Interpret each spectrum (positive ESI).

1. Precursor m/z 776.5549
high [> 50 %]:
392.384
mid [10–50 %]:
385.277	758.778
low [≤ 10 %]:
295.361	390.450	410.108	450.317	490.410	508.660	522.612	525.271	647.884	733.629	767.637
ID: Ion formula probably C45H79NO7P+. Some main peaks are unassigned, so the spectrum may be mixed. RT = 68.7 min

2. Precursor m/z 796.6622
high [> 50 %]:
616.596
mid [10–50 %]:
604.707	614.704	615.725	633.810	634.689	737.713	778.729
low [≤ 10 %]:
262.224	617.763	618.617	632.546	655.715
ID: Ion formula probably C47H90NO8+. RT = 59.7 min

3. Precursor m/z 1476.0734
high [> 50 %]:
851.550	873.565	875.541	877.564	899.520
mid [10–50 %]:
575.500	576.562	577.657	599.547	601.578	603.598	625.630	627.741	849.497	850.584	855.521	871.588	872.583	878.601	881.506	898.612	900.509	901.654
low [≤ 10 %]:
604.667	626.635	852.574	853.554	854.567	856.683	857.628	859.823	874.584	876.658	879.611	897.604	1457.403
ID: Ion formula probably C81H154NO17P2+. The selected precursor is its M+1 isotope peak. RT = 67.6 min

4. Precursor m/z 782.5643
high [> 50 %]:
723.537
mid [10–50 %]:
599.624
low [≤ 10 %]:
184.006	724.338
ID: Ion formula C42H82NNaO8P+; adduct and structure open. This scan alone may not settle the call. RT = 80.6 min

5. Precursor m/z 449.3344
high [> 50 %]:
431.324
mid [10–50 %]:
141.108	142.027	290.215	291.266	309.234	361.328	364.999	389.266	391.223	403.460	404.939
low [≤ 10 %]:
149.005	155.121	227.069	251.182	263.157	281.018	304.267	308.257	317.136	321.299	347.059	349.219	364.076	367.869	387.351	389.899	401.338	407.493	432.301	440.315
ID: Precursor loses H2O to 431.324. Ranked ion formulas (unconfirmed): C26H45N2O4+ (20% of fragment height). Top candidate: [M+H]+ of C26H44N2O4. Under C26H45N2O4+: fragments: 431.324 C26H43N2O3+, 389.266 C24H37O4+, 308.257 C19H34NO2+, 227.069 C14H11O3+. RT = 79.0 min

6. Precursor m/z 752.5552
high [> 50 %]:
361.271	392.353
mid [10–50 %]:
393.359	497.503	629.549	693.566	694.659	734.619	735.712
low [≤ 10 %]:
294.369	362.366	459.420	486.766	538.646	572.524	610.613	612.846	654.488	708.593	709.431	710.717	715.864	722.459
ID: Ion formula probably C43H79NO7P+. Class: Glycerophospholipids. Estimated probability 0.78. RT = 58.6 min.
Assigned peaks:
  629.549 C41H73O4+
  459.420 C31H55O2+
  392.353 C25H46NO2+

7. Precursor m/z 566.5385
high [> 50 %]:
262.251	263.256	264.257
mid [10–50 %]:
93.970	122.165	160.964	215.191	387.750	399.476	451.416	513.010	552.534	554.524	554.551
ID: Ion formula probably C36H70NO3+. The selected precursor is its M+2 isotope peak. RT = 56.2 min

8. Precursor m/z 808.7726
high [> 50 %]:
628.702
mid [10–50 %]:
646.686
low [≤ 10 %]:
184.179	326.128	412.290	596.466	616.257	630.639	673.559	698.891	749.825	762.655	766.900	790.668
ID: Ion formula probably C51H102NO5+. RT = 71.4 min

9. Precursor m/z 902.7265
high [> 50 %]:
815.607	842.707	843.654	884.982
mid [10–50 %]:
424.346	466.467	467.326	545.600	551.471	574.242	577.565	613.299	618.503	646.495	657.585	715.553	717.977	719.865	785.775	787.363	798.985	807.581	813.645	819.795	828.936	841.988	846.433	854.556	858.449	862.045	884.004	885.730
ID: Precursor loses C3H9N to 843.654, C2H4O2 to 842.707. RT = 63.0 min

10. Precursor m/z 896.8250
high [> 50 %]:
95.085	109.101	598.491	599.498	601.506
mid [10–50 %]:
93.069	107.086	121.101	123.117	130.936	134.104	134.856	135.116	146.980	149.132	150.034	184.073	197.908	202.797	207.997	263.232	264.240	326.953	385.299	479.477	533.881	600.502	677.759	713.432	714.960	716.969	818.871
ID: Low-mass fragments fit 149.132 C11H17+, 135.116 C10H15+, 123.117 C9H15+, 121.101 C9H13+, 109.101 C8H13+, 107.086 C8H11+, 95.085 C7H11+, 93.069 C7H9+. RT = 68.8 min

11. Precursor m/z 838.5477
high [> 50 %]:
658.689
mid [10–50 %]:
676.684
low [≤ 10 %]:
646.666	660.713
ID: Ion formula C46H79NO10P+; adduct and structure open. The selected precursor is its M+2 isotope peak. RT = 64.4 min

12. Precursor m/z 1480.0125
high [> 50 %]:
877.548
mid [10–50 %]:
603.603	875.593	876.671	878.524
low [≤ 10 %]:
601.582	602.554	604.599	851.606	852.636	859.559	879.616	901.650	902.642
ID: Ion formula probably C81H150NaO17P2+. This scan alone may not settle the call. Some main peaks are unassigned, so the spectrum may be mixed. RT = 68.2 min

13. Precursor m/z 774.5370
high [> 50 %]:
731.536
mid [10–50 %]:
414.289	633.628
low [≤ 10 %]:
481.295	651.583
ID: A weak lead: PE O-38:5, C43H78NO7P, [M+Na]+. This scan alone may not settle the call. Estimated probability 0.67. RT = 57.7 min.
Assigned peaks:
  731.536 C42H77NaO6P+ loss of HNCO

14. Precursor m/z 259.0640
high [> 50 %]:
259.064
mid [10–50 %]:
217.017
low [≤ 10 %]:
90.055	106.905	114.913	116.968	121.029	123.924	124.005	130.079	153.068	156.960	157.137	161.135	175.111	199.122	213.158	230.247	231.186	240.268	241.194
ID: Precursor loses C3H6 to 217.017. RT = 78.1 min

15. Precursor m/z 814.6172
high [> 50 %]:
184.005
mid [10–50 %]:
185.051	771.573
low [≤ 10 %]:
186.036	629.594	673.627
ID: Ion formula probably C46H87NO8P+. The selected precursor is its M+2 isotope peak. RT = 56.3 min

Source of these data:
Organism or sample type: Mus musculus
Mass spectrometer: LTQ Orbitrap Velos
Time: 4 days
Method: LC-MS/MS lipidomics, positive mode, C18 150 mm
Strain: C57BL/6J
Material: brain cortex
Treatment: mock (PBS)
Extract: MPLEx chloroform/methanol, lipid phase
Title: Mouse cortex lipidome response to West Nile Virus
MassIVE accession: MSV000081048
